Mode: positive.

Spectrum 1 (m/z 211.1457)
intense (> 50 %) at m/z 211.1441 [C11H19N2O2+ precursor].
moderate (10–50 %) at m/z 97.0764 [C5H9N2+] / 70.0657 [C4H8N+] / 86.0969 [C5H12N+] / 84.0812 [C5H10N+] / 105.0702 [C8H9+].
faint (≤ 10 %) at m/z 69.0705 [C5H9+] / 72.0814 [C4H10N+] / 81.0703 [C6H9+] / 55.0550 [C4H7+] / 110.0603 [C6H8NO+] / 95.0858 [C7H11+] / 93.0704 [C7H9+] / 98.0604 [C5H8NO+] / 67.0549 [C5H7+] / 79.0547 [C6H7+] / 137.0598 [C8H9O2+ (loss of C3H10N2)] / 91.0546 [C7H7+] / 109.1015 [C8H13+] / 107.0856 [C8H11+] / 83.0861 [C6H11+] / 121.1011 [C9H13+ (loss of C2H6N2O2)].
Assignment: Ion formula probably C11H19N2O2+. Estimated probability 0.89. Elutes at 2.3 min.

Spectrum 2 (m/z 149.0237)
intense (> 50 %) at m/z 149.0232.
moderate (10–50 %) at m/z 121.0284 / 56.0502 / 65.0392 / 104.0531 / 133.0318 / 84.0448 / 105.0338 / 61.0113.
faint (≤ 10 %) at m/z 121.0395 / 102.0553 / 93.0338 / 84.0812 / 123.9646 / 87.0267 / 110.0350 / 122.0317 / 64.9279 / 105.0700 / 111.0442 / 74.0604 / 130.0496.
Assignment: Precursor loses CO to 121.0284, CO2 to 105.0338. Fragments with one fitting formula: 102.0553 C4H8NO2+, 93.0338 C6H5O+, 84.0448 C4H6NO+, 74.0604 C3H8NO+. Commonly read as 84.0448 (glutamate or glutamine fragment), though other structures fit. No confident formula. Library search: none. Elutes at 2.7 min.

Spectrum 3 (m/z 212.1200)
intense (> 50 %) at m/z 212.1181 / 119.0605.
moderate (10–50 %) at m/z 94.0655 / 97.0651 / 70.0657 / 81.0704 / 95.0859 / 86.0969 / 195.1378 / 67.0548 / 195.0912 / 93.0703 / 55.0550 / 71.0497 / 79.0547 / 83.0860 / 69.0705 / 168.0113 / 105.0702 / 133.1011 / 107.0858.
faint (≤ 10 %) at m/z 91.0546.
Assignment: Fragments with one fitting formula: 133.1011 C10H13+, 119.0605 C7H7N2+, 107.0858 C8H11+, 105.0702 C8H9+, 95.0859 C7H11+, 94.0655 C6H8N+, 93.0703 C7H9+, 91.0546 C7H7+, 86.0969 C5H12N+, 83.0860 C6H11+, 81.0704 C6H9+, 79.0547 C6H7+, 70.0657 C4H8N+, 69.0705 C5H9+, 67.0548 C5H7+, 55.0550 C4H7+. Commonly read as 91.0546 (benzyl or tropylium), 86.0969 (leucine or isoleucine immonium), 70.0657 (proline immonium), though other structures fit. No confident formula. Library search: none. Elutes at 2.3 min.

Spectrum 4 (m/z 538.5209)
intense (> 50 %) at m/z 70.0657 [C4H8N+] / 84.0813 [C5H10N+] / 264.2681.
moderate (10–50 %) at m/z 86.0969 [C5H12N+] / 72.0814 [C4H10N+] / 110.0712 / 129.1022 / 84.0449 [C4H6NO+] / 82.0655 [C5H8N+] / 56.0501 [C3H6N+] / 102.0553 [C4H8NO2+] / 55.0549 [C4H7+] / 57.0705 [C4H9+].
faint (≤ 10 %) at m/z 69.0705 [C5H9+] / 265.2712 / 109.1013 [C8H13+] / 67.0548 [C5H7+] / 60.0450 [C2H6NO+] / 81.0703 [C6H9+] / 282.2770 / 95.0857 [C7H11+] / 120.0808 [C8H10N+].
Assignment: Ion C34H68NO3+, likely [M+H]+ of C34H67NO3; structure open. Estimated probability 0.90. Elutes at 5.9 min.

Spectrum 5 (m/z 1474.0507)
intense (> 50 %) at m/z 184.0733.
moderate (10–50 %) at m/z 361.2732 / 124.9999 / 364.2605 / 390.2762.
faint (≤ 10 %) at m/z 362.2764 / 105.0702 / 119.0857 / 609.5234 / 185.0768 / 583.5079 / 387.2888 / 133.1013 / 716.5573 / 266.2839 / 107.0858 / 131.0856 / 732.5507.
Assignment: Fragments with one fitting formula: 119.0857 C9H11+, 105.0702 C8H9+. No confident formula. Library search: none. Elutes at 3.9 min.

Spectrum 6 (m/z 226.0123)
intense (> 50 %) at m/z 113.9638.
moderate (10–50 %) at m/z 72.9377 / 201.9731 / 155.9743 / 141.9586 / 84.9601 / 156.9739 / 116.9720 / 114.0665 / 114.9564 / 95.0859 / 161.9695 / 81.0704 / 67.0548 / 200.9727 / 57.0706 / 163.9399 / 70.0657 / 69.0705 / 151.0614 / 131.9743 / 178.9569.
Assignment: Likely inorganic or metal-containing ion. Estimated probability 0.65. Elutes at 6.3 min.

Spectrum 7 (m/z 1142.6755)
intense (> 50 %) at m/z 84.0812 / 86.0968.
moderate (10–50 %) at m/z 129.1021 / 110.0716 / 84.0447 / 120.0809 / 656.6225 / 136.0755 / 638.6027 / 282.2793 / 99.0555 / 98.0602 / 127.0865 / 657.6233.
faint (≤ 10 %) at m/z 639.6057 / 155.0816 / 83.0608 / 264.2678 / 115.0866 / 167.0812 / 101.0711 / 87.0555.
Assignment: Fragments with one fitting formula: 155.0816 C7H11N2O2+, 120.0809 C8H10N+, 115.0866 C5H11N2O+, 110.0716 C5H8N3+, 101.0711 C4H9N2O+, 99.0555 C4H7N2O+, 98.0602 C5H8NO+, 87.0555 C3H7N2O+, 86.0968 C5H12N+, 84.0812 C5H10N+, 84.0447 C4H6NO+, 83.0608 C4H7N2+. Commonly read as 120.0809 (phenylalanine immonium), 110.0716 (histidine immonium), 86.0968 (leucine or isoleucine immonium), though other structures fit. No confident formula. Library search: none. Elutes at 6.1 min.

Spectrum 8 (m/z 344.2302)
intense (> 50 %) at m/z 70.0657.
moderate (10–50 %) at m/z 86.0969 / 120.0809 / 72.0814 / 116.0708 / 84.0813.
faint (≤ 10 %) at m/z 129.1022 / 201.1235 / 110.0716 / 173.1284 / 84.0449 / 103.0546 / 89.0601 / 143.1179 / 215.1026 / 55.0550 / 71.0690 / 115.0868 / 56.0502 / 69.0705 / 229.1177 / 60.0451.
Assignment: Tentative formulas, best first: C15H30N5O4+ (score 0.74, explains 97%). The first would be C15H29N5O4 as [M+H]+. If C15H30N5O4+: peaks explained: 215.1026 C9H15N2O4+, 201.1235 C9H17N2O3+, 173.1284 C8H17N2O2+, 143.1179 C7H15N2O+, 129.1022 C6H13N2O+, 120.0809 C8H10N+, 116.0708 C5H10NO2+, 115.0868 C5H11N2O+, 110.0716 C5H8N3+, 103.0546 C8H7+, 86.0969 C5H12N+, 84.0813 C5H10N+, 84.0449 C4H6NO+, 72.0814 C4H10N+, 70.0657 C4H8N+, 55.0550 C4H7+. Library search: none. Elutes at 2.2 min.

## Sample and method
Organism: Mus musculus
Instrument: Q Exactive Plus
Sample metadata: time: 10 days of treatment; intestine segment position: C; health: acute Chagas disease (T. cruzi infected); material: large intestine tissue; treatment: benznidazole
Title: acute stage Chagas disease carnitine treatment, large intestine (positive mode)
